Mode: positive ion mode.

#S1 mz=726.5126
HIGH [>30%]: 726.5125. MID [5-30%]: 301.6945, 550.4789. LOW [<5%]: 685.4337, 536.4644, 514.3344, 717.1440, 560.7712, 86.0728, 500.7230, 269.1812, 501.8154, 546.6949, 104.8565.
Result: Tentative composition C38H73NNaO10+. A better scan would help confirm this. Elutes at 13.7 min.

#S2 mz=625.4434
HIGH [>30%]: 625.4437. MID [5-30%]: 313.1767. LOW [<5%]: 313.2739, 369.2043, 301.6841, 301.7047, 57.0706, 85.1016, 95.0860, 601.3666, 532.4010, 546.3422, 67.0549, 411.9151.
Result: Tentative composition C37H62NaO6+. Another ion of the same compound would help confirm this. Elutes at 13.6 min.

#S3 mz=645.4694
HIGH [>30%]: 645.4693 [C37H66NaO7+ (precursor)]. MID [5-30%]: 333.2034 [C18H30NaO4+], 313.2730, 301.6884. LOW [<5%]: 95.0856 [C7H11+], 166.0760, 632.9337, 81.0704 [C6H9+], 555.3965, 492.4215, 507.5855, 186.1683, 52.0463.
Result: Ion C37H66NaO7+, likely [M+Na]+ of C37H66O7; structure open. (p = 0.79). Elutes at 13.7 min.
Possible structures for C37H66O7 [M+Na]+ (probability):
  Bullatacin, CCCCCCCCCCC(O)C1CCC(C2CCC(C(O)CCCCCCCCCCC(O)CC3=CC(C)OC3=O)O2)O1 16%
  Squamocin, CCCCCCC(O)CCCC(O)C1CCC(C2CCC(C(O)CCCCCCCCCCCCC3=CC(C)OC3=O)O2)O1 4%
  Bullatacinone, CCCCCCCCCCC(O)C1CCC(C2CCC(C(O)CCCCCCCCCCC3CC(CC(C)=O)C(=O)O3)O2)O1 4%
  not listed 76%

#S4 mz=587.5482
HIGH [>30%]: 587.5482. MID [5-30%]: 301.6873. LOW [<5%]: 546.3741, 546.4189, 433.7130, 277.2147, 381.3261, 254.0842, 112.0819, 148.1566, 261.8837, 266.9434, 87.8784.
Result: The ion is C36H72N2NaO2+. Another ion of the same compound would help confirm this. Elutes at 13.7 min.

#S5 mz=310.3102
HIGH [>30%]: 310.3101 [C20H40NO+ (precursor)], 301.6959. MID [5-30%]: 72.0450 [C3H6NO+], 228.2322 [C14H30NO+ (C6H10 lost)], 97.1016 [C7H13+], 293.2841 [C20H37O+ (NH3 lost)], 83.0859 [C6H11+], 114.0916 [C6H12NO+], 128.1070 [C7H14NO+], 269.1469. LOW [<5%]: 123.9686, 100.0764 [C5H10NO+], 275.2731 [C20H35+ (H2O + NH3 lost)], 57.0707 [C4H9+].
Result: The ion is C20H40NO+. Possibly formed in the source. (p = 0.92). Elutes at 13.8 min.

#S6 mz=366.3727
HIGH [>30%]: 366.3728 [C24H48NO+ (precursor)], 284.2945 [C18H38NO+ (C6H10 lost)].
Result: Likely N-cyclohexyloctadecanamide, CCCCCCCCCCCCCCCCCC(=O)NC1CCCCC1 or a close isomer (C24H47NO, [M+H]+). Class: Fatty Acyls. (p = 0.77). Elutes at 13.8 min.
Possible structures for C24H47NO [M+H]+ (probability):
  N-cyclohexyloctadecanamide, CCCCCCCCCCCCCCCCCC(=O)NC1CCCCC1 77%
  not listed 23%

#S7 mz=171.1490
HIGH [>30%]: 171.1492 [C9H19N2O+ (precursor)], 89.0715 [C3H9N2O+ (C6H10 lost)]. MID [5-30%]: 72.0451 [C3H6NO+ (C6H13N lost)], 100.1125 [C6H14N+ (C3H5NO lost)], 83.0861 [C6H11+ (C3H8N2O lost)].
Result: Ion C9H19N2O+, likely [M+H]+ of C9H18N2O; structure open. (p = 0.89). Elutes at 13.8 min.
Possible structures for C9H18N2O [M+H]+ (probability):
  3-Cyclohexyl-1,1-dimethylurea, CN(C)C(=O)NC1CCCCC1 28%
  not listed 72%

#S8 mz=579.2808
HIGH [>30%]: 353.2662 [C19H38NaO4+]. MID [5-30%]: 579.2803 [C25H48NaO11S+ (precursor)], 301.6870, 341.0512 [C9H18NaO10S+], 230.9936, 249.0035, 183.1378 [C11H19O2+], 115.0367 [C3H8NaO3+].
Result: Tentatively the lipid SQMG 16:0 (C25H48O11S, [M+Na]+). (p = 0.54). Elutes at 13.6 min.

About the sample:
Study organism: Synechococcus and Environmental
Instrument: Q-Exactive HF
Preparation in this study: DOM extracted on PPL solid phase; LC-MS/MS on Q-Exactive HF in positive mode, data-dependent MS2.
Method: Q-Exactive HF, positive mode, MS2
Title: InterLab DOM Comparison Lab 8 - Raw and mzML files
